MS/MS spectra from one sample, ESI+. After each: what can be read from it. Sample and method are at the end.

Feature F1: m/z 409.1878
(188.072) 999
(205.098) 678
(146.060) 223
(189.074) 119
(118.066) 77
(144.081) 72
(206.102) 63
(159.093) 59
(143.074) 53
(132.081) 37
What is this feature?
The ion is C22H25N4O4+. RT 0.9 min.

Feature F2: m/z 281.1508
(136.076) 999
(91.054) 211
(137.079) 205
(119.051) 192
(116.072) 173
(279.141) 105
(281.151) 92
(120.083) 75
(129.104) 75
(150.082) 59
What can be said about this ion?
C14H21N2O4+; most likely C14H20N2O4 as [M+H]+. No structure assigned. A better scan would help confirm this. RT 0.6 min.
Peak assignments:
  91.054 = C7H7+
  136.076 = C8H10NO+
  281.151 = C14H21N2O4+ precursor
Candidates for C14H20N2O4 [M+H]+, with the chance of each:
  Tyrosyl-Valine, CC(C)C(NC(=O)C(N)Cc1ccc(O)cc1)C(=O)O (0.12)
  CCCC(NC(=O)C(N)Cc1ccc(O)cc1)C(=O)O (in silico) (0.03)
  not listed (0.85)

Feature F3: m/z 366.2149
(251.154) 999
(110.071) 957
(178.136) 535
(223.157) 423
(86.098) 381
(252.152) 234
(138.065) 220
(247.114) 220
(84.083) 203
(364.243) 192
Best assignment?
Ion formula probably C17H28N5O4+. RT 1.1 min.
Peak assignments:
  110.071 = C5H8N3+
  138.065 = C6H8N3O+
  178.136 = C12H18O+•
  223.157 = C13H21NO2+•
Candidates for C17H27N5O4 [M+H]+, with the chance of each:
  CCC(C)C(N)C(=O)NC(Cc1cnc[nH]1)C(=O)N1CCCC1C(=O)O (0.15)
  CCC(C)C(NC(=O)C(N)Cc1cnc[nH]1)C(=O)N1CCCC1C(=O)O (0.14)
  CC(C)CC(NC(=O)C(N)Cc1cnc[nH]1)C(=O)N1CCCC1C(=O)O (0.13)
  CC(C)CC(N)C(=O)NC(Cc1cnc[nH]1)C(=O)N1CCCC1C(=O)O (0.06)
  not listed (0.52)

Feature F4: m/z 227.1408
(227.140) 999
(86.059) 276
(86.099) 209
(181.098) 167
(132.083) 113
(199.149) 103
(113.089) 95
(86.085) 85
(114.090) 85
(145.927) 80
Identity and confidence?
Ion formula probably C11H19N2O3+. A better scan would help confirm this. RT 1.3 min.

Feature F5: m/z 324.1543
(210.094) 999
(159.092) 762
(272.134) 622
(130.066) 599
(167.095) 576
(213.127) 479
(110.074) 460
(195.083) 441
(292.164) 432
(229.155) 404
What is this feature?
Small ions: 130.066 C9H8N+. Possible markers: 130.066 (indole methylene). Formula: undetermined. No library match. RT 0.9 min.

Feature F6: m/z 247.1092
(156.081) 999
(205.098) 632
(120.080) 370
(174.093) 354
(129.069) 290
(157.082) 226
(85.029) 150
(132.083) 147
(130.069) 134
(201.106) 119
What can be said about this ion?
C13H15N2O3+; most likely C13H14N2O3 as [M+H]+. No structure assigned. A better scan would help confirm this. RT 1.3 min.
Peak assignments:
  85.029 = C4H5O2+
  120.080 = C8H10N+
  129.069 = C10H9+
  156.081 = C11H10N+
Candidates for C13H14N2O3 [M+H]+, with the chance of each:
  N-Acetyltryptophan, CC(=O)NC(Cc1c[nH]c2ccccc12)C(=O)O (0.40)
  O=C(O)C1Cc2c([nH]c3ccccc23)C(CO)N1 (0.07)
  NC1CCc2cccc3c2N(C1=O)C(C(=O)O)C3 (0.07)
  Hyrtioreticulin C, CC1NC(C(=O)O)Cc2c[nH]c3ccc(O)c1c23 (0.03)
  not listed (0.43)

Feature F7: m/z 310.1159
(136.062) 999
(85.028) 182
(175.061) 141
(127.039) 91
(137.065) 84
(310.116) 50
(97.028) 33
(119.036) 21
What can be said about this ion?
Tentatively CC(=O)OC1C(CO)OC(n2cnc3c(N)ncnc32)C1O or a related isomer (C12H15N5O5, [M+H]+). Likely class: Purine nucleosides. RT 0.6 min.
Peak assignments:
  85.028 = C4H5O2+
  127.039 = C6H7O3+
  136.062 = C5H6N5+
  175.061 = C8H7N4O+
  310.116 = C12H16N5O5+ precursor
Candidates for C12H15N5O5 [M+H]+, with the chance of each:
  CC(=O)OC1C(O)C(CO)OC1n1cnc2c(N)ncnc21 (0.24)
  CC(=O)OC1C(CO)OC(n2cnc3c(N)ncnc32)C1O (0.16)
  not listed (0.60)

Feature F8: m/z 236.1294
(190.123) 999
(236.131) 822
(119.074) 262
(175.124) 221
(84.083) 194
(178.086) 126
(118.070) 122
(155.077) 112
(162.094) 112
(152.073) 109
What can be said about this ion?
Precursor loses CH2O2 to 190.123. Tentative formulas, best first: C13H18NO3+ (score 0.61, explains 29%). Top candidate: [M+H]+ of C13H17NO3. Assuming C13H18NO3+: fragment formulas: 190.123 C12H16NO+, 178.086 C10H12NO2+. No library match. RT 1.0 min.

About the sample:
Study organism: Homo sapiens
Acquired on: maXis
Study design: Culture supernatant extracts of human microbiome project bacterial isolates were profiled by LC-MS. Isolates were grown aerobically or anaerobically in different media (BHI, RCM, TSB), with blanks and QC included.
Medium: reinforced clostridial medium
Extract: SPE, 100% methanol elution
Material: culture supernatant
Method: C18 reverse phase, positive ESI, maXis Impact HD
Setting: anaerobic
Strain: Bacteroides dorei CL02T12C06
Title: HMP cultures full set
MassIVE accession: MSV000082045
